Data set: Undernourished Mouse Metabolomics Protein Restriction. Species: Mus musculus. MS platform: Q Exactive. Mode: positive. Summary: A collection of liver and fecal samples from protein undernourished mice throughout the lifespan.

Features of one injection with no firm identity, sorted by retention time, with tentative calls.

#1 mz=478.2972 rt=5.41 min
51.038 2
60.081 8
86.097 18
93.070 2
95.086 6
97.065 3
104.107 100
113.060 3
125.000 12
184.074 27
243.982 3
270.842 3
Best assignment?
Ion C23H45NO7P+, likely [M+H]+ of C23H44NO7P; structure open. Confidence 0.86.
Peaks:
  184.074 = C5H15NO4P+
  125.000 = C2H6O4P+
  104.107 = C5H14NO+
  95.086 = C7H11+
  86.097 = C5H12N+
  60.081 = C3H10N+

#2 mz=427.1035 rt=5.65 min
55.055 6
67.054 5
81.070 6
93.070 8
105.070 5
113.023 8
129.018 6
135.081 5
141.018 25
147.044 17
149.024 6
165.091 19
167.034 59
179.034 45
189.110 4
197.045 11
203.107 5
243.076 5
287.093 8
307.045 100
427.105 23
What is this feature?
Ion C22H19O9+, likely [M+H]+ of C22H18O9; structure open. Confidence 0.84.
Peaks:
  427.105 = C22H19O9+ precursor
  307.045 = C14H11O8+
  287.093 = C16H15O5+
  197.045 = C9H9O5+
  179.034 = C9H7O4+
  167.034 = C8H7O4+
  165.091 = C10H13O2+
  149.024 = C8H5O3+
  147.044 = C9H7O2+
  141.018 = C6H5O4+
  135.081 = C9H11O+
  129.018 = C5H5O4+
  113.023 = C5H5O3+
  105.070 = C8H9+
  93.070 = C7H9+
  81.070 = C6H9+
  67.054 = C5H7+
  55.055 = C4H7+

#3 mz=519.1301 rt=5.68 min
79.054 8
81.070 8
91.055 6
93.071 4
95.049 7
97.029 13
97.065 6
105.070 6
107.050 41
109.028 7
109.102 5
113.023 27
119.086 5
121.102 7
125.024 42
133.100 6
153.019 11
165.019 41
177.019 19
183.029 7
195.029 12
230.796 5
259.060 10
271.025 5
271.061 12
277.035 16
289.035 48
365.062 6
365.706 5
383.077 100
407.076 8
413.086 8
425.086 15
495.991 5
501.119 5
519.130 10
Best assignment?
Ion C28H23O10+, likely [M+H]+ of C28H22O10; structure open. Confidence 0.88.
Peaks:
  519.130 = C28H23O10+ precursor
  501.119 = C28H21O9+ (loss of H2O)
  425.086 = C22H17O9+ (loss of C6H6O)
  413.086 = C21H17O9+
  407.076 = C22H15O8+
  383.077 = C20H15O8+
  289.035 = C14H9O7+
  277.035 = C13H9O7+
  271.061 = C15H11O5+
  259.060 = C14H11O5+
  195.029 = C9H7O5+
  183.029 = C8H7O5+
  177.019 = C9H5O4+
  165.019 = C8H5O4+
  153.019 = C7H5O4+
  133.100 = C10H13+
  125.024 = C6H5O3+
  121.102 = C9H13+
  119.086 = C9H11+
  113.023 = C5H5O3+
  109.102 = C8H13+
  109.028 = C6H5O2+
  107.050 = C7H7O+
  105.070 = C8H9+
  97.065 = C6H9O+
  97.029 = C5H5O2+
  95.049 = C6H7O+
  93.071 = C7H9+
  91.055 = C7H7+
  81.070 = C6H9+
  79.054 = C6H7+

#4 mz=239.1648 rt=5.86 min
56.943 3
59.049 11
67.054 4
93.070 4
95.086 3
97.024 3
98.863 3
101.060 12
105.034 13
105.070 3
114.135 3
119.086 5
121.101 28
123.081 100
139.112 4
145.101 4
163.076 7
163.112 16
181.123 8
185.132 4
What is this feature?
Ion C14H23O3+, likely [M+H]+ of C14H22O3; structure open. Confidence 0.83.
Peaks:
  181.123 = C11H17O2+ (loss of C3H6O)
  163.112 = C11H15O+ (loss of C3H8O2)
  139.112 = C9H15O+
  123.081 = C8H11O+
  121.101 = C9H13+
  119.086 = C9H11+
  105.034 = C7H5O+
  101.060 = C5H9O2+
  93.070 = C7H9+
  59.049 = C3H7O+

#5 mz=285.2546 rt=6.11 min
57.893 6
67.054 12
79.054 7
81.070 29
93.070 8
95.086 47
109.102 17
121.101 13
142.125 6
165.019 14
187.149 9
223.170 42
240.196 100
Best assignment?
Neutral losses: C2H7N to 240.196. Tentative formulas, best first: C16H33N2O2+ 0.51. The first would be C16H32N2O2 as [M+H]+. Assuming C16H33N2O2+: fragment formulas: 240.196 C14H26NO2+, 121.101 C9H13+, 109.102 C8H13+, 95.086 C7H11+, 93.070 C7H9+, 81.070 C6H9+, 79.054 C6H7+, 67.054 C5H7+.

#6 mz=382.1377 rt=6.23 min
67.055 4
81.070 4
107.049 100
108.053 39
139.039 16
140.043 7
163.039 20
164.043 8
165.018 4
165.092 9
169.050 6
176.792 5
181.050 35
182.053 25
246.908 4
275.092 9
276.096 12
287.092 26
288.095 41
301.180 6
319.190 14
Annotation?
Ion C22H21O6+, likely [M+H]+ of C22H20O6; structure open. The selected precursor is its M+1 isotope peak. Confidence 0.86.

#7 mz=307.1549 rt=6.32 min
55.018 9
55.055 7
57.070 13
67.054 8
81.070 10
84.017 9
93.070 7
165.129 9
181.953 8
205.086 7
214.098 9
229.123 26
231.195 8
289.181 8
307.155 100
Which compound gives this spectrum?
Ion formula probably C17H23O5+. Confidence 0.84.
Peaks:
  307.155 = C17H23O5+ precursor
  229.123 = C15H17O2+ (loss of C2H6O3)
  205.086 = C12H13O3+
  93.070 = C7H9+
  81.070 = C6H9+
  67.054 = C5H7+
  57.070 = C4H9+
  55.055 = C4H7+
  55.018 = C3H3O+

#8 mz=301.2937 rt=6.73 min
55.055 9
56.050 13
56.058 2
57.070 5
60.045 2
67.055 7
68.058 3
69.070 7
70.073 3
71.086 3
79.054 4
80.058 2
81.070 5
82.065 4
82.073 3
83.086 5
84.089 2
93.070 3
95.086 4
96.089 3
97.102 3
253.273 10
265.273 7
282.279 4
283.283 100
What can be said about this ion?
Ion formula C18H38NO2+; adduct and structure open. The selected precursor is its M+1 isotope peak.

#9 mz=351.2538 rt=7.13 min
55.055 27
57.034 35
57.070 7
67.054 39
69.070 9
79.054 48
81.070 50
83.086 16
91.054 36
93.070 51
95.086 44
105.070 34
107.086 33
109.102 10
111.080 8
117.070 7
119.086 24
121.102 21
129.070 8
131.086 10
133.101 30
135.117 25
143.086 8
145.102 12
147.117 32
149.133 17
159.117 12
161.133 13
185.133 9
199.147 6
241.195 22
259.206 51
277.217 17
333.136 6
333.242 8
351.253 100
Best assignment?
Ion C21H35O4+, likely [M+H]+ of C21H34O4; structure open. Confidence 0.91.
Peaks:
  351.253 = C21H35O4+ precursor
  333.242 = C21H33O3+ (loss of H2O)
  277.217 = C18H29O2+ (loss of C3H6O2)
  259.206 = C18H27O+ (loss of C3H8O3)
  241.195 = C18H25+
  185.133 = C14H17+
  161.133 = C12H17+
  159.117 = C12H15+
  149.133 = C11H17+
  147.117 = C11H15+
  145.102 = C11H13+
  143.086 = C11H11+
  135.117 = C10H15+
  133.101 = C10H13+
  131.086 = C10H11+
  129.070 = C10H9+
  121.102 = C9H13+
  119.086 = C9H11+
  117.070 = C9H9+
  111.080 = C7H11O+
  109.102 = C8H13+
  107.086 = C8H11+
  105.070 = C8H9+
  95.086 = C7H11+
  93.070 = C7H9+
  91.054 = C7H7+
  83.086 = C6H11+
  81.070 = C6H9+
  79.054 = C6H7+
  69.070 = C5H9+
  67.054 = C5H7+
  57.070 = C4H9+
  57.034 = C3H5O+
  55.055 = C4H7+

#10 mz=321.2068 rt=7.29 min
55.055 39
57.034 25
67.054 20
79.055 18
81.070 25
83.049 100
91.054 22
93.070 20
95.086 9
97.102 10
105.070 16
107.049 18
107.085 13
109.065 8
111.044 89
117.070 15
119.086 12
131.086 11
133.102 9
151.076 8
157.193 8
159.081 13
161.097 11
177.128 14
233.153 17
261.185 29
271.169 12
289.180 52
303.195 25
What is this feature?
A weak lead: FA 18:5;O2 methyl ester, C19H28O4, [M+H]+. Confidence 0.53.
Peaks:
  303.195 = C19H27O3+ (loss of H2O)
  289.180 = C18H25O3+ (loss of CH4O)
  271.169 = C18H23O2+ (loss of CH6O2)
  261.185 = C17H25O2+ (loss of C2H4O2)
  233.153 = C15H21O2+ (loss of C4H8O2)
  177.128 = C12H17O+
  161.097 = C11H13O+
  159.081 = C11H11O+
  151.076 = C9H11O2+
  133.102 = C10H13+
  131.086 = C10H11+
  119.086 = C9H11+
  117.070 = C9H9+
  111.044 = C6H7O2+
  109.065 = C7H9O+
  107.085 = C8H11+
  107.049 = C7H7O+
  105.070 = C8H9+
  97.102 = C7H13+
  95.086 = C7H11+
  93.070 = C7H9+
  91.054 = C7H7+
  83.049 = C5H7O+
  81.070 = C6H9+
  79.055 = C6H7+
  67.054 = C5H7+
  57.034 = C3H5O+
  55.055 = C4H7+

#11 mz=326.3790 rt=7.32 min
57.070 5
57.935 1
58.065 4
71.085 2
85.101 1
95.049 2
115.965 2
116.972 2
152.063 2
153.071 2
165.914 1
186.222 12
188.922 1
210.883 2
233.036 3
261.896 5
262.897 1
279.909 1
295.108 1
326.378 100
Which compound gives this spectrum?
Likely Didecyl-dimethylammonium, CCCCCCCCCC[N+](C)(C)CCCCCCCCCC or a close isomer (C22H48N, [M]+). Class: Organonitrogen compounds. Confidence 0.78.
Chance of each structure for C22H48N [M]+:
  0.45 Didecyl-dimethylammonium, CCCCCCCCCC[N+](C)(C)CCCCCCCCCC
  0.55 something else
Peaks:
  326.378 = C22H48N+ precursor
  186.222 = C12H28N+
  85.101 = C6H13+
  71.085 = C5H11+
  58.065 = C3H8N+
  57.070 = C4H9+

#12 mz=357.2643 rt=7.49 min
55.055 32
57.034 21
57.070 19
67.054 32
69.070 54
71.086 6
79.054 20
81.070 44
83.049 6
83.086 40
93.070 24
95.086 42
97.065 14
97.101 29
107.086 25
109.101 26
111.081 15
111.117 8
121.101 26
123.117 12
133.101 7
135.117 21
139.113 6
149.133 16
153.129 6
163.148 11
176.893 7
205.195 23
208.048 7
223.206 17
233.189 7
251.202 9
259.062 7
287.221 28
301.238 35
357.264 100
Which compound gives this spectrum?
Ion formula probably C20H37O5+. This spectrum alone may not be enough to confirm it. Confidence 0.60.
Peaks:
  357.264 = C20H37O5+ precursor
  301.238 = C17H33O4+ (loss of C3H4O)
  287.221 = C16H31O4+ (loss of C4H6O)
  251.202 = C16H27O2+
  223.206 = C15H27O+
  205.195 = C15H25+
  163.148 = C12H19+
  153.129 = C10H17O+
  149.133 = C11H17+
  139.113 = C9H15O+
  135.117 = C10H15+
  133.101 = C10H13+
  123.117 = C9H15+
  121.101 = C9H13+
  111.117 = C8H15+
  111.081 = C7H11O+
  109.101 = C8H13+
  107.086 = C8H11+
  97.101 = C7H13+
  97.065 = C6H9O+
  95.086 = C7H11+
  93.070 = C7H9+
  83.086 = C6H11+
  83.049 = C5H7O+
  81.070 = C6H9+
  79.054 = C6H7+
  71.086 = C5H11+
  69.070 = C5H9+
  67.054 = C5H7+
  57.070 = C4H9+
  57.034 = C3H5O+
  55.055 = C4H7+

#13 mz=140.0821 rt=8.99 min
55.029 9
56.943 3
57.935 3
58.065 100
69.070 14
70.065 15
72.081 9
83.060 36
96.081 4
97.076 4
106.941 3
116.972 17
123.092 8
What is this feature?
Ion C6H10N3O+, likely [M+H]+ of C6H9N3O; structure open. Confidence 0.73.
Peaks:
  83.060 = C4H7N2+ (loss of C2H3NO)
  72.081 = C4H10N+ (loss of C2N2O)
  70.065 = C4H8N+ (loss of C2H2N2O)
  69.070 = C5H9+ (loss of CHN3O)
  58.065 = C3H8N+ (loss of C3H2N2O)
  55.029 = C2H3N2+ (loss of C4H7NO)

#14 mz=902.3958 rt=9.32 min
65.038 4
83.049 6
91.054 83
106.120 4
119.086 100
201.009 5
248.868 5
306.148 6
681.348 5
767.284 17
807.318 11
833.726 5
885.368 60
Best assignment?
[M+NH4]+ of C53H58O8P2, probably CC(C)(c1ccccc1)c1ccc(OP2(=O)OCC3(CO2)COP(=O)(Oc2ccc(C(C)(C)c4ccccc4)cc2C(C)(C)c2ccccc2)OC3)c(C(C)(C)c2ccccc2)c1. Confidence 0.70.
Peaks:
  885.368 = C53H59O8P2+ (loss of NH3)
  119.086 = C9H11+ (*C(C)(C)c1ccccc1)
  91.054 = C7H7+
  83.049 = C5H7O+
  65.038 = C5H5+

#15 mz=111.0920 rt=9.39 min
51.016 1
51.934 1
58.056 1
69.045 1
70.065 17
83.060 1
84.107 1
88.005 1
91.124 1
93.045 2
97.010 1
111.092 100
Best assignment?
Ion formula C6H11N2+; adduct and structure open. This scan alone may not settle the call. Confidence 0.98.
Peaks:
  111.092 = C6H11N2+ precursor
  83.060 = C4H7N2+ (loss of C2H4)
  70.065 = C4H8N+ (loss of C2H3N)
  69.045 = C3H5N2+ (loss of C3H6)

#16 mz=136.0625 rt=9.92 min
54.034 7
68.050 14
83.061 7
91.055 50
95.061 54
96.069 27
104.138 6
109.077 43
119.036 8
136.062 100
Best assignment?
Ion formula C5H6N5+; adduct and structure open.
